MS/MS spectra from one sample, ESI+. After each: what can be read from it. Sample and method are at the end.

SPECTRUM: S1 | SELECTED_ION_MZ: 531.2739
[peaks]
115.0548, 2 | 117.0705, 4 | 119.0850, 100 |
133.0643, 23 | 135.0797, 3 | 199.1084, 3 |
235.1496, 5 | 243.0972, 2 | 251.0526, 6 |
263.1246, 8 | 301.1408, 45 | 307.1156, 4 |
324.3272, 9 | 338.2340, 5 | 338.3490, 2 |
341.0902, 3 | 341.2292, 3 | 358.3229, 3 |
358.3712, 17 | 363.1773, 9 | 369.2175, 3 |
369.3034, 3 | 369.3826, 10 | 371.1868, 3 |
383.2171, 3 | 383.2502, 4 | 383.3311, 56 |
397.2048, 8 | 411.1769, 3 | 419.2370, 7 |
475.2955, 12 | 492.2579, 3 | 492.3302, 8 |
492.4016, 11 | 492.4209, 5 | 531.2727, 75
Ion formula probably C33H39O6+. Another ion of the same compound would help confirm this. RT = 210 s

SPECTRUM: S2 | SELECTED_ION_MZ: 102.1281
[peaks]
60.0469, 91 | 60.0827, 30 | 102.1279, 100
Ion formula probably C6H16N+. RT = 172 s

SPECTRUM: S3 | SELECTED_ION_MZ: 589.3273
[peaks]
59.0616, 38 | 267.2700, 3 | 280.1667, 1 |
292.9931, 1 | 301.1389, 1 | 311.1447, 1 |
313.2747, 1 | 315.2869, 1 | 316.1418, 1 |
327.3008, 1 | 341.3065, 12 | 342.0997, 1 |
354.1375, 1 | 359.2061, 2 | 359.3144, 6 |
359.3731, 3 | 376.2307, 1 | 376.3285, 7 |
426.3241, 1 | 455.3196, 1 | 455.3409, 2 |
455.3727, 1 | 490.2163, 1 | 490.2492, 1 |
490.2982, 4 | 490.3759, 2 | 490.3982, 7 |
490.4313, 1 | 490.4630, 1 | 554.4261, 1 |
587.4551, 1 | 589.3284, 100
Ion formula probably C35H45N2O6+. Another ion of the same compound would help confirm this. (p = 0.86). RT = 213 s

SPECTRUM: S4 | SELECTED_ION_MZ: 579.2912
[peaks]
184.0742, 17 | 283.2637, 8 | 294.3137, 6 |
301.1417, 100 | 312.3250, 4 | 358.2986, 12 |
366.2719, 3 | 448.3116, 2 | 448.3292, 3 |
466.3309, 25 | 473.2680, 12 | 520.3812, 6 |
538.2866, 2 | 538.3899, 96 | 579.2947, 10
Ion formula probably C32H44NaO8+. This scan alone may not settle the call. Much of the strong signal is not assigned to this ion. RT = 171 s

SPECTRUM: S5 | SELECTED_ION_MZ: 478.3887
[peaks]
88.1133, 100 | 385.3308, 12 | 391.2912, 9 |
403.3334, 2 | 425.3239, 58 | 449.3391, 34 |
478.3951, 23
The ion is C29H52NO4+. This scan alone may not settle the call. RT = 205 s

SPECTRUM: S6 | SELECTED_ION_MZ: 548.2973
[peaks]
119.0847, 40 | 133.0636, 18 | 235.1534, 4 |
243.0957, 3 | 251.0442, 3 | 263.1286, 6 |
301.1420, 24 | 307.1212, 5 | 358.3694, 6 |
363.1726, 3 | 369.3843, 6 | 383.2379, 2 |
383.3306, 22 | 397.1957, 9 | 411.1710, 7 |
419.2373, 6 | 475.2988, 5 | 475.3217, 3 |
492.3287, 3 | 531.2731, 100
Likely formula C33H38O6 ([M+NH4]+, ion C33H42NO6+). (p = 0.85). RT = 210 s

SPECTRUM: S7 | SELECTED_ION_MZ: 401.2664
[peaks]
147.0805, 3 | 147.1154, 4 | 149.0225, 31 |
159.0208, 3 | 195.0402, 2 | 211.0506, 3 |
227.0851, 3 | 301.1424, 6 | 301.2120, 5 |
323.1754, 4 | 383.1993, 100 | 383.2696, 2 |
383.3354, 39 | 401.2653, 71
Ion formula probably C23H38NaO4+. Another ion of the same compound would help confirm this. Much of the strong signal is not assigned to this ion. RT = 131 s

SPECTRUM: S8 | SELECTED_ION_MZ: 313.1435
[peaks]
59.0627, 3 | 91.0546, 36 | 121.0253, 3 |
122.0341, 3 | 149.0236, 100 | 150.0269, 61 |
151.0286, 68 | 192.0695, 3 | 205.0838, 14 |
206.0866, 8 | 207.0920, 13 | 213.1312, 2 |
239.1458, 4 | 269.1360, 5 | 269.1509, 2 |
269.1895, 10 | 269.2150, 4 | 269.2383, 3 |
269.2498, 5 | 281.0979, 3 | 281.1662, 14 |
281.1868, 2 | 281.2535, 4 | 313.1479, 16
The ion is C19H21O4+. This scan alone may not settle the call. Much of the strong signal is not assigned to this ion. RT = 88 s

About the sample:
Run type: pooled QC
Data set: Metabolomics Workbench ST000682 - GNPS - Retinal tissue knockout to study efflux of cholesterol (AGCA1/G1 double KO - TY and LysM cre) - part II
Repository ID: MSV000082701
